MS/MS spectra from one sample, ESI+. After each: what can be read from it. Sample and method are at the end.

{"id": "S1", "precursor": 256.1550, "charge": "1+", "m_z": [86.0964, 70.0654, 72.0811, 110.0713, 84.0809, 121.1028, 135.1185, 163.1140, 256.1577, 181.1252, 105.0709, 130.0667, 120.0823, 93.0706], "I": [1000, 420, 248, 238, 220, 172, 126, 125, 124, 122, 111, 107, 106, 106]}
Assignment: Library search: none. Candidate ion formulas, none certain: C13H22NO4+ (score 0.87, explains 63%). The first would be C13H21NO4 as [M+H]+. Assuming C13H22NO4+: peaks explained: 105.0709 C8H9+, 93.0706 C7H9+, 86.0964 C5H12N+, 84.0809 C5H10N+, 72.0811 C4H10N+, 70.0654 C4H8N+. RT = 2.0 min

{"id": "S2", "precursor": 320.1612, "charge": "1+", "m_z": [133.0319, 70.0654, 127.0867, 116.0707, 86.0965, 120.0809, 155.0813, 143.1180, 189.0662, 87.0263, 72.0810, 126.0222, 177.1032, 61.0111], "I": [1000, 724, 474, 469, 413, 271, 244, 220, 184, 149, 140, 138, 107, 102], "assignment": ["C5H9O2S+", "C4H8N+", "C6H11N2O+", "C5H10NO2+", "C5H12N+", "C8H10N+", "C7H11N2O2+", "C7H15N2O+", "", "C4H7S+", "C4H10N+", "C2H8NO3S+", "C10H13N2O+", "C2H5S+"]}
Assignment: Best ion formula, uncertain: C13H26N3O4S+. (p = 0.63). RT = 2.0 min

{"id": "S3", "precursor": 382.1961, "charge": "1+", "m_z": [86.0965, 173.1284, 110.0713, 70.0653, 223.1554, 251.1497, 120.0808, 72.0809, 265.1581, 201.1238, 178.1363, 136.0760, 116.0707, 182.0816], "I": [1000, 958, 913, 555, 511, 365, 358, 324, 314, 285, 220, 199, 189, 187], "assignment": ["C5H12N+", "C8H17N2O2+", "C5H8N3+", "C4H8N+", "C10H23O5+", "C11H23O6+", "C8H10N+", "C4H10N+", "C17H19N3+•", "C9H17N2O3+", "C12H18O+•", "C8H10NO+", "C5H10NO2+", "C9H12NO3+"]}
Assignment: Ion C18H28N3O6+, likely [M+H]+ of C18H27N3O6; structure open. (p = 0.95). RT = 2.0 min.
Ranked candidates for C18H27N3O6 [M+H]+: Ser-Leu-Tyr, CC(C)CC(NC(=O)C(N)CO)C(=O)NC(Cc1ccc(O)cc1)C(=O)O, p=30% | Ser-Ile-Tyr, CCC(C)C(NC(=O)C(N)CO)C(=O)NC(Cc1ccc(O)cc1)C(=O)O, p=12% | other, p=58%

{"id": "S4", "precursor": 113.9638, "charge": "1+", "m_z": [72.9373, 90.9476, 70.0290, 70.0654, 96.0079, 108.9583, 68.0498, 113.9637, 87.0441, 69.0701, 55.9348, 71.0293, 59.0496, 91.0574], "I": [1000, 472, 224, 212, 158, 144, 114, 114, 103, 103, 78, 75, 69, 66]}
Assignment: Likely iron adduct ion: FeC2H4NO+. (p = 0.97). RT = 2.0 min

{"id": "S5", "precursor": 273.0616, "charge": "1+", "m_z": [273.0612, 246.0506, 202.0614, 86.0965, 151.0756, 105.0699, 197.0810, 179.0704, 247.0541, 119.0494, 91.0550, 228.0402, 133.0650, 230.0559], "I": [1000, 241, 182, 65, 63, 63, 55, 46, 42, 41, 40, 39, 38, 37], "assignment": ["precursor", "C11H8N3O4+ loss of HCN", "C10H8N3O2+ loss of C2HNO2", "", "", "", "", "", "", "C8H7O+", "", "C11H6N3O3+ loss of CH3NO", "C9H9O+", "C11H8N3O3+ loss of HNCO"]}
Assignment: Ion C12H9N4O4+, likely [M+H]+ of C12H8N4O4; structure open. Likely class: Pteridines and derivatives. This scan alone may not settle the call. (p = 0.83). RT = 2.0 min.
Ranked candidates for C12H8N4O4 [M+H]+: 5-methyl-[1,3]benzodioxolo[5,6-g]pteridine-7,9-dione, Cn1c2nc(=O)[nH]c(=O)c-2nc2cc3c(cc21)OCO3, p=9% | 7-methyl-2,4-dioxo-1H-benzo[g]pteridine-8-carboxylic acid, Cc1cc2nc3c(=O)[nH]c(=O)[nH]c3nc2cc1C(=O)O, p=6% | 8-methyl-2,4-dioxo-1H-benzo[g]pteridine-7-carboxylic acid, Cc1cc2nc3[nH]c(=O)[nH]c(=O)c3nc2cc1C(=O)O, p=6% | other, p=79%

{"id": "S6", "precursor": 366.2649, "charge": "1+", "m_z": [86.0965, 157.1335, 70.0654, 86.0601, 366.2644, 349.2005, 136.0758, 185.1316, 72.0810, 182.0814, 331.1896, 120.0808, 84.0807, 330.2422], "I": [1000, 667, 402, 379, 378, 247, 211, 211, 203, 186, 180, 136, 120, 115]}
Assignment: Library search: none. Formula: undetermined. Losses from the precursor: 2 H2O to 330.2422. Small ions: 120.0808 C8H10N+, 86.0965 C5H12N+, 86.0601 C4H8NO+, 84.0807 C5H10N+, 72.0810 C4H10N+, 70.0654 C4H8N+. Possible markers: 86.0965 (leucine or isoleucine immonium), 70.0654 (proline immonium). RT = 2.0 min

{"id": "S7", "precursor": 259.0823, "charge": "1+", "m_z": [259.0820, 232.0714, 188.0818, 170.0712, 216.0775, 233.0741, 234.0870, 189.0851, 86.0965, 214.0615, 70.0654, 84.0807, 72.0810, 120.0811], "I": [1000, 130, 114, 34, 21, 17, 16, 15, 14, 14, 9, 8, 8, 7], "assignment": ["precursor", "C11H10N3O3+ loss of HCN", "C10H10N3O+ loss of C2HNO2", "C10H8N3+ loss of C2H3NO3", "C11H10N3O2+ loss of HNCO", "", "", "", "", "C11H8N3O2+ loss of CH3NO", "", "", "", ""]}
Assignment: Ion C12H11N4O3+, likely [M+H]+ of C12H10N4O3; structure open. Likely class: Pteridines and derivatives. (p = 0.85). RT = 2.0 min.
Ranked candidates for C12H10N4O3 [M+H]+: 11-hydroxylumichrome, Cc1cc2nc3[nH]c(=O)[nH]c(=O)c3nc2cc1CO, p=17% | 8-methoxy-7-methyl-1H-benzo[g]pteridine-2,4-dione, COc1cc2nc3[nH]c(=O)[nH]c(=O)c3nc2cc1C, p=4% | 8-(hydroxymethyl)-7-methyl-1H-benzo[g]pteridine-2,4-dione, Cc1cc2nc3c(=O)[nH]c(=O)nc-3[nH]c2cc1CO (in silico), p=3% | other, p=76%

{"id": "S8", "precursor": 203.1397, "charge": "1+", "m_z": [126.0550, 138.0552, 84.0445, 203.1391, 144.0653, 142.1227, 114.1276, 60.0448, 61.0400, 89.0345, 86.0963, 87.0561, 98.0611, 71.0862], "I": [1000, 647, 542, 464, 293, 257, 194, 187, 177, 175, 166, 124, 116, 114], "assignment": ["C6H8NO2+ loss of C3H11NO", "", "C4H6NO+", "precursor", "C6H10NO3+ loss of C3H9N", "C8H16NO+ loss of CH3NO2", "C7H16N+ loss of C2H3NO3", "C2H6NO+", "", "C2H5N2O2+", "C5H12N+", "C3H7N2O+", "C5H8NO+", "C5H11+"]}
Assignment: Best ion formula, uncertain: C9H19N2O3+. (p = 0.50). RT = 2.0 min

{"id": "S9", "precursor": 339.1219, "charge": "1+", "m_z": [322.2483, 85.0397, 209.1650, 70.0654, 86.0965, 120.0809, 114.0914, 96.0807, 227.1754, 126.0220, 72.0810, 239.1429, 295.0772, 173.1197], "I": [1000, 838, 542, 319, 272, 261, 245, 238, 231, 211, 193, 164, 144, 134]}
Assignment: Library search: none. Formula: undetermined. Small ions: 120.0809 C8H10N+, 96.0807 C6H10N+, 86.0965 C5H12N+, 85.0397 C3H5N2O+, 72.0810 C4H10N+, 70.0654 C4H8N+. Possible markers: 120.0809 (phenylalanine immonium), 86.0965 (leucine or isoleucine immonium), 70.0654 (proline immonium). RT = 2.0 min

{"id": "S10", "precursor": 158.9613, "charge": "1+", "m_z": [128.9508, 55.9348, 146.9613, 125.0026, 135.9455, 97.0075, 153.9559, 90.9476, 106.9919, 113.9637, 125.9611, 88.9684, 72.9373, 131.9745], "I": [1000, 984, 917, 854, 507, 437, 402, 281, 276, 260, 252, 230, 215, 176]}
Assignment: Likely inorganic or metal-containing ion. (p = 0.80). RT = 2.0 min

{"id": "S11", "precursor": 295.0774, "charge": "1+", "m_z": [295.0771, 212.0045, 126.0220, 108.0113, 142.0685, 58.9954, 86.9898, 193.9941, 213.0070, 213.9998, 84.0808, 86.0964, 86.0059, 143.0721], "I": [1000, 664, 474, 324, 226, 113, 109, 87, 55, 46, 30, 28, 27, 17], "assignment": ["precursor", "C5H10NO4S2+ loss of C5H9N", "C2H8NO3S+", "C2H6NO2S+", "C7H12NS+", "C2H3S+", "C3H3OS+", "C5H8NO3S2+", "", "C8H8NO2S2+ loss of C2H11NO2", "C5H10N+", "C5H12N+", "C3H4NS+", ""]}
Assignment: Ion C10H19N2O4S2+, likely [M+H]+ of C10H18N2O4S2; structure open. Likely class: Carboxylic acids and derivatives. (p = 0.81). RT = 2.0 min.
Ranked candidates for C10H18N2O4S2 [M+H]+: CCC(C)C1=NC(C(=O)NCCS(=O)(=O)O)CS1, p=48% | other, p=52%

{"id": "S12", "precursor": 360.2131, "charge": "1+", "m_z": [72.0810, 86.0964, 229.1181, 70.0654, 201.1236, 243.1335, 231.1702, 120.0810, 185.1650, 116.0708, 102.0549, 84.0444, 132.1021, 215.1393], "I": [1000, 791, 237, 218, 198, 140, 132, 95, 90, 87, 78, 72, 71, 59], "assignment": ["C4H10N+", "C5H12N+", "C10H17N2O4+", "C4H8N+", "C9H17N2O3+", "C11H19N2O4+", "C11H23N2O3+", "C8H10N+", "C10H21N2O+", "C5H10NO2+", "C4H8NO2+", "C4H6NO+", "C6H14NO2+", "C10H19N2O3+"]}
Assignment: Ion C16H30N3O6+, likely [M+H]+ of C16H29N3O6; structure open. (p = 1.00). RT = 2.0 min.
Ranked candidates for C16H29N3O6 [M+H]+: Val-Glu-Ile, CCC(C)C(NC(=O)C(CCC(=O)O)NC(=O)C(N)C(C)C)C(=O)O, p=7% | Glu-Val-Ile, CCC(C)C(NC(=O)C(NC(=O)C(N)CCC(=O)O)C(C)C)C(=O)O, p=3% | other, p=90%

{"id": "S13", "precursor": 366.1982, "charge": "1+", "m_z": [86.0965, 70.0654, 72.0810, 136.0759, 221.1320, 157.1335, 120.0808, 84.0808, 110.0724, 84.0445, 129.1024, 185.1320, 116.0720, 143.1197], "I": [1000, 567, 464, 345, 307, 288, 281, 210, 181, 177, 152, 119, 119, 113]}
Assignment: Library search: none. Formula: undetermined. Small ions: 120.0808 C8H10N+, 86.0965 C5H12N+, 84.0808 C5H10N+, 84.0445 C4H6NO+, 72.0810 C4H10N+, 70.0654 C4H8N+. Possible markers: 120.0808 (phenylalanine immonium), 86.0965 (leucine or isoleucine immonium), 84.0808 (lysine or pipecolate immonium). RT = 2.0 min

{"id": "S14", "precursor": 330.2392, "charge": "1+", "m_z": [86.0964, 185.1649, 72.0810, 213.1598, 70.0654, 186.1685, 231.1700, 87.0996, 214.1635, 143.1179, 181.1337, 217.1547, 254.1168, 173.1286], "I": [1000, 734, 630, 314, 108, 86, 75, 53, 51, 50, 45, 43, 42, 38], "assignment": ["C5H12N+", "C10H21N2O+", "C4H10N+", "C11H21N2O2+", "C4H8N+", "", "C11H23N2O3+ loss of C5H9NO", "", "", "C7H15N2O+", "C10H17N2O+", "C10H21N2O3+", "", ""]}
Assignment: Ion C16H32N3O4+, likely [M+H]+ of C16H31N3O4; structure open. (p = 0.99). RT = 2.1 min.
Ranked candidates for C16H31N3O4 [M+H]+: Leu-Val-Val, CC(C)CC(N)C(=O)NC(C(=O)NC(C(=O)O)C(C)C)C(C)C, p=11% | Ile-Val-Val, CCC(C)C(N)C(=O)NC(C(=O)NC(C(=O)O)C(C)C)C(C)C, p=5% | Val-Ile-Val, CCC(C)C(NC(=O)C(N)C(C)C)C(=O)NC(C(=O)O)C(C)C, p=5% | Val-Leu-Val, CC(C)CC(NC(=O)C(N)C(C)C)C(=O)NC(C(=O)O)C(C)C, p=3% | other, p=76%

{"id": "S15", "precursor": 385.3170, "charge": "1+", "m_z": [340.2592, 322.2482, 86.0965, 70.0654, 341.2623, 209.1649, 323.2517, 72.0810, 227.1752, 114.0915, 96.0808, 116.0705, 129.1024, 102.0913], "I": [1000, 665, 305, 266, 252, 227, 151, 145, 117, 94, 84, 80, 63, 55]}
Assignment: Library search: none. Candidate ion formulas, none certain: C20H41N4O3+ (score 0.14, explains 85%). Losses from the precursor: C2H7N to 340.2592. Small ions: 116.0705 C5H10NO2+, 96.0808 C6H10N+, 86.0965 C5H12N+, 72.0810 C4H10N+, 70.0654 C4H8N+. Possible markers: 86.0965 (leucine or isoleucine immonium), 70.0654 (proline immonium). RT = 2.1 min

{"id": "S16", "precursor": 418.0744, "charge": "1+", "m_z": [126.0220, 146.0271, 86.0964, 148.0394, 118.0322, 70.0654, 76.0217, 339.2276, 72.0810, 271.0411, 143.1180, 239.0152, 116.0708, 136.0778], "I": [1000, 918, 721, 632, 618, 420, 336, 302, 283, 208, 127, 125, 111, 106], "assignment": ["C2H8NO3S+", "C5H8NO2S+", "C5H12N+", "C8H6NO2+", "C4H8NOS+", "C4H8N+", "C2H6NS+", "", "C4H10N+", "C7H15N2O5S2+", "C7H15N2O+", "", "C5H10NO2+", ""]}
Assignment: Best ion formula, uncertain: C15H20N3O7S2+. (p = 0.52). RT = 2.1 min

{"id": "S17", "precursor": 288.1427, "charge": "1+", "m_z": [177.0910, 149.0961, 86.0965, 213.1121, 72.0810, 70.0654, 273.0611, 85.0397, 109.1012, 93.0699, 129.1022, 270.1328, 139.0755, 107.0855], "I": [1000, 745, 427, 422, 271, 201, 191, 175, 174, 169, 167, 160, 153, 151], "assignment": ["C11H13O2+", "C10H13O+", "C5H12N+", "C11H17O4+ loss of C2H5NO2", "C4H10N+", "C4H8N+", "", "", "C8H13+", "C7H9+", "", "C13H20NO5+ loss of H2O", "C8H11O2+", "C8H11+"]}
Assignment: Best ion formula, uncertain: C13H22NO6+. (p = 0.74). RT = 2.1 min

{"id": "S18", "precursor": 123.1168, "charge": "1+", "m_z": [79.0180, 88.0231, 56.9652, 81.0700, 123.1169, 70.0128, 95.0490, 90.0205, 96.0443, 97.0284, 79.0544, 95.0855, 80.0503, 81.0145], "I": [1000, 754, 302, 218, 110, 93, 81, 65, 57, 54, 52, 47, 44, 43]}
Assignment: Best ion formula, uncertain: C9H15+. Much of the strong signal is not assigned to this ion. RT = 2.1 min

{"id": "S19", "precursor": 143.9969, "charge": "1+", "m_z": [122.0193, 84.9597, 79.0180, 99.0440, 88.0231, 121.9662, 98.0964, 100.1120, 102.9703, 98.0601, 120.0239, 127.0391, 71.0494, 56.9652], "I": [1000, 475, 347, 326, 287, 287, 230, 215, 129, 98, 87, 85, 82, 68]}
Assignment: Likely inorganic or metal-containing ion. This scan alone may not settle the call. (p = 0.78). RT = 2.1 min

{"id": "S20", "precursor": 495.3003, "charge": "1+", "m_z": [495.2971, 70.0653, 86.0964, 466.2701, 72.0809, 112.1134, 84.0808, 100.0757, 155.1180, 116.0707, 136.0761, 120.0807, 110.0714, 478.2721], "I": [1000, 397, 295, 231, 224, 221, 221, 218, 194, 170, 161, 152, 130, 107], "assignment": ["precursor", "C4H8N+", "C5H12N+", "C27H36N3O4+ loss of CH3N", "C4H10N+", "", "C5H10N+", "C5H10NO+", "C8H15N2O+", "C5H10NO2+", "C8H10NO+", "C8H10N+", "C5H8N3+", "C28H36N3O4+ loss of NH3"]}
Assignment: Ion C28H39N4O4+, likely [M+H]+ of C28H38N4O4; structure open. (p = 0.78). RT = 2.1 min.
Ranked candidates for C28H38N4O4 [M+H]+: O=C1CC2NCCCNCCCCN(CCCN1)C(=O)CCc1ccc(O)c(c1)Oc1ccc2cc1 (in silico), p=17% | other, p=83%

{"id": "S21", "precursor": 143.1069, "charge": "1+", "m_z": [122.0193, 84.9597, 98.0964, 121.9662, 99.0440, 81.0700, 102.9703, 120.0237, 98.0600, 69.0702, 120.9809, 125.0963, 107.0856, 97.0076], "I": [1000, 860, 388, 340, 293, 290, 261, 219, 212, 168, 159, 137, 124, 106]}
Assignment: Ion C8H15O2+, likely [M+H]+ of C8H14O2; structure open. Much of the strong signal is not assigned to this ion. RT = 2.1 min

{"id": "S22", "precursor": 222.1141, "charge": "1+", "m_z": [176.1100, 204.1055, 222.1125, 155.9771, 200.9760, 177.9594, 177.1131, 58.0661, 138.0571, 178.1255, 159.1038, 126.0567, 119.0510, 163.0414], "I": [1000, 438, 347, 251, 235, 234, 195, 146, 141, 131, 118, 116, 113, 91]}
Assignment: Best ion formula, uncertain: C12H16NO3+. This scan alone may not settle the call. RT = 2.1 min

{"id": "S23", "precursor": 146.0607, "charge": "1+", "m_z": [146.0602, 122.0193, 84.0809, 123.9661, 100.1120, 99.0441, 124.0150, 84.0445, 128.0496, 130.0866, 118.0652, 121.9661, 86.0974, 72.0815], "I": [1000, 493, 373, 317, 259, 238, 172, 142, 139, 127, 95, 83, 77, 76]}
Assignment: Best ion formula, uncertain: C9H8NO+. May be an in-source fragment. Much of the strong signal is not assigned to this ion. RT = 2.1 min

{"id": "S24", "precursor": 171.1492, "charge": "1+", "m_z": [171.1491, 89.0709, 72.0446, 150.0142, 148.9771, 83.0856, 122.0193, 130.9665, 111.0804, 55.0547, 130.1231, 125.0962, 86.0966, 125.9615], "I": [1000, 878, 585, 305, 298, 187, 159, 150, 120, 113, 91, 89, 84, 77], "assignment": ["precursor", "C3H9N2O+ loss of C6H10", "C3H6NO+ loss of C6H13N", "", "", "C6H11+ loss of C3H8N2O", "", "", "C7H11O+ loss of C2H8N2", "C4H7+", "C7H16NO+ loss of C2H3N", "C8H13O+ loss of CH6N2", "C5H12N+ loss of C4H7NO", ""]}
Assignment: Tentatively 3-Cyclohexyl-1,1-dimethylurea, CN(C)C(=O)NC1CCCCC1 (C9H18N2O, [M+H]+). (p = 0.61). RT = 2.1 min.
Ranked candidates for C9H18N2O [M+H]+: 3-Cyclohexyl-1,1-dimethylurea, CN(C)C(=O)NC1CCCCC1, p=61% | other, p=39%

{"id": "S25", "precursor": 192.0657, "charge": "1+", "m_z": [146.0601, 147.0634, 135.0442, 174.0550, 133.1013, 151.0390, 58.0655], "I": [1000, 135, 74, 72, 45, 22, 21], "assignment": ["C9H8NO+ loss of CH2O2", "", "C8H7O2+ loss of C2H3NO", "C10H8NO2+ loss of H2O", "", "", ""]}
Assignment: Likely (2-oxo-2,3-dihydro-1H-indol-3-yl)acetic acid, O=C(O)CC1C(O)=Nc2ccccc21 (C10H9NO3, [M+H]+). (p = 0.76). RT = 2.1 min.
Ranked candidates for C10H9NO3 [M+H]+: (2-oxo-2,3-dihydro-1H-indol-3-yl)acetic acid, O=C(O)CC1C(O)=Nc2ccccc21, p=76% | 4-hydroxy-1,2-dihydroquinoline-2-carboxylic acid, O=C(O)C1C=C(O)c2ccccc2N1, p=3% | other, p=21%

{"id": "S26", "precursor": 323.1570, "charge": "1+", "m_z": [124.0758, 129.1022, 72.0810, 120.0808, 86.0964, 166.0861, 125.0794, 70.0654, 157.0993, 305.2096, 211.1087, 323.1529, 306.1331, 287.1996], "I": [1000, 218, 163, 143, 105, 100, 85, 62, 52, 47, 44, 41, 39, 37], "assignment": ["C7H10NO+", "C6H13N2O+", "C4H10N+", "C8H10N+", "C5H12N+", "C9H12NO2+", "", "C4H8N+", "", "", "C10H15N2O3+", "", "", ""]}
Assignment: Best ion formula, uncertain: C16H23N2O5+. (p = 0.70). RT = 2.1 min

{"id": "S27", "precursor": 352.1868, "charge": "1+", "m_z": [159.1127, 86.0964, 136.0759, 72.0810, 70.0653, 120.0809, 187.1078, 166.0861, 239.1364, 193.0975, 126.0236, 84.0816, 87.0560, 179.0362], "I": [1000, 719, 633, 560, 363, 356, 229, 210, 183, 180, 137, 130, 107, 105], "assignment": ["C7H15N2O2+", "C5H12N+", "C8H10NO+", "C4H10N+", "C4H8N+", "C8H10N+", "C8H15N2O3+", "C9H12NO2+", "", "C10H13N2O2+", "", "C5H10N+", "C3H7N2O+", ""]}
Assignment: Tentatively Val-Ser-Phe, CC(C)C(N)C(=O)NC(CO)C(=O)NC(Cc1ccccc1)C(=O)O or a related isomer (C17H25N3O5, [M+H]+). (p = 0.68). RT = 2.2 min.
Ranked candidates for C17H25N3O5 [M+H]+: Val-Ser-Phe, CC(C)C(N)C(=O)NC(CO)C(=O)NC(Cc1ccccc1)C(=O)O, p=68% | Ser-Val-Phe, CC(C)C(NC(=O)C(N)CO)C(=O)NC(Cc1ccccc1)C(=O)O, p=4% | other, p=28%

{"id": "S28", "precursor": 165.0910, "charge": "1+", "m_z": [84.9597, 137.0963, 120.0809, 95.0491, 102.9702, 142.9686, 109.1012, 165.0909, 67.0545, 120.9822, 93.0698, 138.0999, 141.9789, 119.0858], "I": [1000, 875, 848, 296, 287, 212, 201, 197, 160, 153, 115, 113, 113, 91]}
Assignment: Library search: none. Formula: undetermined. Losses from the precursor: CO to 137.0963. Small ions: 120.0809 C8H10N+, 119.0858 C9H11+, 109.1012 C8H13+, 93.0698 C7H9+, 67.0545 C5H7+. Possible markers: 120.0809 (phenylalanine immonium). RT = 2.2 min

{"id": "S29", "precursor": 302.1494, "charge": "1+", "m_z": [159.0916, 86.0964, 143.1180, 285.1225, 70.0654, 170.0599, 116.0706, 132.0809, 114.0550, 144.0807, 171.1127, 130.0653, 132.1019, 160.0951], "I": [1000, 894, 607, 478, 310, 266, 253, 231, 214, 169, 145, 116, 114, 112], "assignment": ["C10H11N2+", "C5H12N+", "C7H15N2O+", "C16H17N2O3+ loss of NH3", "C4H8N+", "C11H8NO+", "C5H10NO2+", "C9H10N+", "C5H8NO2+", "C10H10N+", "C8H15N2O2+", "C9H8N+", "C6H14NO2+", ""]}
Assignment: Likely trp-pro, NC(Cc1c[nH]c2ccccc12)C(=O)N1CCCC1C(=O)O or a close isomer (C16H19N3O3, [M+H]+). (p = 0.80). RT = 2.2 min.
Ranked candidates for C16H19N3O3 [M+H]+: trp-pro, NC(Cc1c[nH]c2ccccc12)C(=O)N1CCCC1C(=O)O, p=80% | other, p=20%

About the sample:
Organism: Mus musculus
MS platform: Q-Exactive
Preparation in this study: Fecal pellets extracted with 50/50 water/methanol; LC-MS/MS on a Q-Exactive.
Sample: setting: On counter; medium: high-fat diet; dose: 4 weeks; time: collection 6; extract: 50/50 water/methanol; material: feces; latitude and longitude as deposited: 32.84 N, 117.26 W; treatment: room air control; cage: 12; genotype: LDLR knockout
Data set: Mouse Fecal Metabolites
